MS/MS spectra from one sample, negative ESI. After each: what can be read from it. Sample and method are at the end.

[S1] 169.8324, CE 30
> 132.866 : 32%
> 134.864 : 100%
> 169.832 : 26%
Likely inorganic or metal-containing ion. Retention 5.5 min.

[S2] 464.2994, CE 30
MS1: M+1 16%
> 74.023 : 45% [C2H4NO2-]
> 464.300 : 100% [C26H42NO6- (precursor)]
Likely glycocholic acid, CC(CCC(=O)NCC(=O)O)C1CCC2C3C(O)CC4CC(O)CCC4(C)C3CC(O)C12C or a close isomer (C26H43NO6, [M-H]-). Likely class: Steroids and steroid derivatives. A better scan would help confirm this. Retention 5.5 min.

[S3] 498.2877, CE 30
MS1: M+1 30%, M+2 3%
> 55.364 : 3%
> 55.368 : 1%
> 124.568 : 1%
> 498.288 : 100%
Best ion formula, uncertain: C26H44NO6S-. A better scan would help confirm this. Retention 5.6 min.

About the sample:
Sample origin: Homo sapiens
Acquired on: Thermo Q Exactive Plus Orbitrap
Sample: method: HILIC, negative mode; time: time point 8; material: jejunum lumen supernatant; factor: Time point 8
Data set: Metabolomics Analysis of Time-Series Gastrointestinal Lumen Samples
